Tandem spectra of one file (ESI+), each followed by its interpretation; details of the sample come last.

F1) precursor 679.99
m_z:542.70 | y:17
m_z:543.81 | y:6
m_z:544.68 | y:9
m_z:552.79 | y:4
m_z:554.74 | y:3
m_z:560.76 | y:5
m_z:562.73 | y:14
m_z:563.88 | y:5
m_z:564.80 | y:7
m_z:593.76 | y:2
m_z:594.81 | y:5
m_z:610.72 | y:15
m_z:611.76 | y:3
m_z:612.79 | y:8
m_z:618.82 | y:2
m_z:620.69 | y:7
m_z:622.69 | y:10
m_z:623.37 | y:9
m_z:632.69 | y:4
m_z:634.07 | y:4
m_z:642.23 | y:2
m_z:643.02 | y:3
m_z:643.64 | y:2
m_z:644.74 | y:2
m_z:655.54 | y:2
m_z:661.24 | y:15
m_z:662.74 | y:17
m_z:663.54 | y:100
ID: Likely inorganic or metal-containing ion. Confidence 0.65. Retention 62.8 min.

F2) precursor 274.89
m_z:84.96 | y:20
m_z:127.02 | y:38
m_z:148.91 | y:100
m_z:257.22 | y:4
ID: Likely inorganic or metal-containing ion. Confidence 0.65. Retention 63.0 min.

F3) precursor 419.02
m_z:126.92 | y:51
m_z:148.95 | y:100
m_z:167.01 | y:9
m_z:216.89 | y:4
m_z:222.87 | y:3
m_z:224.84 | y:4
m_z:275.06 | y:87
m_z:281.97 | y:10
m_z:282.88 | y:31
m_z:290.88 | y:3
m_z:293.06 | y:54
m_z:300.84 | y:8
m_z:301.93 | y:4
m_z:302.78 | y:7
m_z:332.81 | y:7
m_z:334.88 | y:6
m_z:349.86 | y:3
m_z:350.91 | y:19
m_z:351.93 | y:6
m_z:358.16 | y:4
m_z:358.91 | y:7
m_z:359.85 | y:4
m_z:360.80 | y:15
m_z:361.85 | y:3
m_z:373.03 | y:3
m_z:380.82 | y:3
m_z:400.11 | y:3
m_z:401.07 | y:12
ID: Likely inorganic or metal-containing ion. Confidence 0.65. Retention 63.2 min.

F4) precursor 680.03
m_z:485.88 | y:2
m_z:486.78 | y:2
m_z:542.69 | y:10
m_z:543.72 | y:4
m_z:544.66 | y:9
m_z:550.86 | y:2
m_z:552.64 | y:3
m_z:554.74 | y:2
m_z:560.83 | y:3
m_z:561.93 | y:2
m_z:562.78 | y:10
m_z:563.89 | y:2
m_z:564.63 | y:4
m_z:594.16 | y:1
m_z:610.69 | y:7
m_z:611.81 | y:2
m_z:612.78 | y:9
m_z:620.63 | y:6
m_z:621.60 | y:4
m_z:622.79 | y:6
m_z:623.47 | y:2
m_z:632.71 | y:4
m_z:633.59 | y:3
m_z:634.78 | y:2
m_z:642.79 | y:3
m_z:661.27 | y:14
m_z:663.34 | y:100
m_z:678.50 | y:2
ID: Likely inorganic or metal-containing ion. Confidence 0.65. Retention 63.4 min.

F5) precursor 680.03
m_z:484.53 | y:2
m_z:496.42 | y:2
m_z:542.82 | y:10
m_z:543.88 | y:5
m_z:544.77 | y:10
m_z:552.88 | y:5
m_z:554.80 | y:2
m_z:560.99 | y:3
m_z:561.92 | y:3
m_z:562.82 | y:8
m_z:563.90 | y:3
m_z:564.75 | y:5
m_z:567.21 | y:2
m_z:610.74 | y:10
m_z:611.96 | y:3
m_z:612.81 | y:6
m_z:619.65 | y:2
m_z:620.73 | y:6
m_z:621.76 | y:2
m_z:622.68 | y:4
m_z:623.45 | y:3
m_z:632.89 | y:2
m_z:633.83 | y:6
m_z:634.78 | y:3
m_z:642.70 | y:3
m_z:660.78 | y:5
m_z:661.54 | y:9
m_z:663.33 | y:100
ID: Likely inorganic or metal-containing ion. Confidence 0.65. Retention 63.8 min.

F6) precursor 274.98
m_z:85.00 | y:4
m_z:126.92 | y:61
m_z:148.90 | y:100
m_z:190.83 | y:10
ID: Likely inorganic or metal-containing ion. Confidence 0.65. Retention 63.9 min.

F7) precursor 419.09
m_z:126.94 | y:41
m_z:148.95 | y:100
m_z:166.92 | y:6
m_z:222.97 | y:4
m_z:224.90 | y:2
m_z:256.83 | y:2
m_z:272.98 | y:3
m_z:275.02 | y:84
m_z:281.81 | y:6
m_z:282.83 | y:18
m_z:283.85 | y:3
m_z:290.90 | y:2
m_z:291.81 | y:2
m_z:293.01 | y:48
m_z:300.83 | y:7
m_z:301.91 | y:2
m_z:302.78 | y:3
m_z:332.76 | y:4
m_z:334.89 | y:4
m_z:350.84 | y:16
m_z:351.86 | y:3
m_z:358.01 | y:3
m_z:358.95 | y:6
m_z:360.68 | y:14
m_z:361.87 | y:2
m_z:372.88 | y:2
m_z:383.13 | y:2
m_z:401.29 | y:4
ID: Likely inorganic or metal-containing ion. Confidence 0.65. Retention 64.1 min.

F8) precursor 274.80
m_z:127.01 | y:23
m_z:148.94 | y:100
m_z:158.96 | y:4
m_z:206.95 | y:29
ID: Likely inorganic or metal-containing ion. Confidence 0.65. Retention 64.5 min.

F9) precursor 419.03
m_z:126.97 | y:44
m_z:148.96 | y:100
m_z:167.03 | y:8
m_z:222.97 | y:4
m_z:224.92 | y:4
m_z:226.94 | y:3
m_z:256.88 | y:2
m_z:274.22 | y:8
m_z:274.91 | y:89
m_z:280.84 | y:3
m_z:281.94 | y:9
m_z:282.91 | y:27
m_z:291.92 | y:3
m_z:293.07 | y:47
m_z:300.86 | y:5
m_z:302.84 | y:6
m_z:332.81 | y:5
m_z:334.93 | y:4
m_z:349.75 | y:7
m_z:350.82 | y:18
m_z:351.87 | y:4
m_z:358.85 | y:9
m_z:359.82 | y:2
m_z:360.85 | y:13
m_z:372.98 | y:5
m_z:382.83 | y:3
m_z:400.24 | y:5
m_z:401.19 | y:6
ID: Likely inorganic or metal-containing ion. Confidence 0.65. Retention 64.9 min.

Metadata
Species: Pelagomonas sp.
Instrument: LTQ XL
Preparation in this study: Total lipid extracts of phytoplankton cultures analysed by LC-MS on an LTQ XL in positive ion mode.
Run details: extract: total lipid extract; strain: CCMP1756; method: LTQ XL, positive mode; medium: iron-free medium
Data set: Eukaryotic marine phytoplankton cultures total lipid extracts positive mode
